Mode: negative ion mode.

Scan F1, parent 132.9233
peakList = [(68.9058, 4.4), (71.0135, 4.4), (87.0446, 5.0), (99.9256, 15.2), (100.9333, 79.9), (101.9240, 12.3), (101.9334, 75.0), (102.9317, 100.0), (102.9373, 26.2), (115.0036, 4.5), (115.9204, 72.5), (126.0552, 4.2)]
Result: Likely inorganic or metal-containing ion. RT 658 s. Collision energy 35.

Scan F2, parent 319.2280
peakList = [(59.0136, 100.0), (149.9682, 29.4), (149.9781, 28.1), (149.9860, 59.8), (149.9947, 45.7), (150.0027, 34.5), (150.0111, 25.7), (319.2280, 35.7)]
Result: Likely formula C20H32O3 ([M-H]-, ion C20H31O3-). Much of the strong signal is not assigned to this ion. RT 658 s. Collision energy 35.

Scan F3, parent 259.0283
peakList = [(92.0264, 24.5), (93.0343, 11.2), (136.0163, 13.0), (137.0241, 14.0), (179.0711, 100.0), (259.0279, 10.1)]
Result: [M-H]- of C10H12O6S, probably propyl 4-hydroxybenzoate sulfate, CCCOC(=O)c1ccc(OS(=O)(=O)O)cc1. Likely class: Benzene and substituted derivatives. RT 659 s. Collision energy 35.
Assigned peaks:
  92.0264 = C6H4O-•
  93.0343 = C6H5O- (loss of C4H6O5S)
  136.0163 = C7H4O3-•
  137.0241 = C7H5O3- (loss of C3H6O3S)
  179.0711 = C10H11O3- from *Oc1ccc(C(=O)OCCC)cc1
  259.0279 = precursor
Possible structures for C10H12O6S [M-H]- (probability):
  propyl 4-hydroxybenzoate sulfate, CCCOC(=O)c1ccc(OS(=O)(=O)O)cc1: 0.76
  not listed: 0.24

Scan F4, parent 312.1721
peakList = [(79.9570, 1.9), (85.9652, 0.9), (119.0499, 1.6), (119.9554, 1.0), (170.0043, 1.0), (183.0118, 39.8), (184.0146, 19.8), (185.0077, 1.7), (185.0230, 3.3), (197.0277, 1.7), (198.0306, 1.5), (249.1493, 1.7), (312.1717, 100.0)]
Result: Likely formula C17H28O3S ([M-H]-, ion C17H27O3S-). Likely class: Benzene and substituted derivatives. The selected precursor is its M+1 isotope peak. RT 659 s. Collision energy 35.

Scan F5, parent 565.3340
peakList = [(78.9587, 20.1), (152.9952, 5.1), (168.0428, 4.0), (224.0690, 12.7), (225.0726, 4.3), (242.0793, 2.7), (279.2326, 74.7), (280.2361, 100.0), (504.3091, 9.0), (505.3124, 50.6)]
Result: Composition C27H51NO9P-; not identified further. The selected precursor is its M+1 isotope peak. RT 659 s. Collision energy 35.

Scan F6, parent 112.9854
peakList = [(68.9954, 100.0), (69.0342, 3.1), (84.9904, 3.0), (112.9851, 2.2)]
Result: [M-H]- of C2HF3O2, probably Trifluoroacetic acid, O=C(O)C(F)(F)F. Likely class: Carboxylic acids and derivatives. RT 659 s. Collision energy 35.
Assigned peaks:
  68.9954 = CF3- (loss of CO2)
  112.9851 = precursor
Possible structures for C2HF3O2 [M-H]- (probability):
  Trifluoroacetic acid, O=C(O)C(F)(F)F: 0.81
  not listed: 0.19

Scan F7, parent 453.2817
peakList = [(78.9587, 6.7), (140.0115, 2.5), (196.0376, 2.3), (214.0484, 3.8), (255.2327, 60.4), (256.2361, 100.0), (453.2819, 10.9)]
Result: Composition C21H43NO7P-; not identified further. The selected precursor is its M+1 isotope peak. RT 659 s. Collision energy 35.

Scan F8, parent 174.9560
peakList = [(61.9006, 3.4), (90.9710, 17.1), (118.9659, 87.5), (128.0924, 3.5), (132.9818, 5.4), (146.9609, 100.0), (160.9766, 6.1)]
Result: Reads as calcium adduct ion (CaC3H3O6-). RT 660 s. Collision energy 35.

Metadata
Organism: Homo sapiens
Mass spectrometer: Thermo Fusion Tribrid Orbitrap
Sample metadata: material: colon biopsy; clinical group: non-IBD control; treatment: none (non-IBD control); factor: Control; chromatography: Reversed phase; ACQUITY UPLC CSH C18 (100 x 1 mm, 1.7 um)
Project: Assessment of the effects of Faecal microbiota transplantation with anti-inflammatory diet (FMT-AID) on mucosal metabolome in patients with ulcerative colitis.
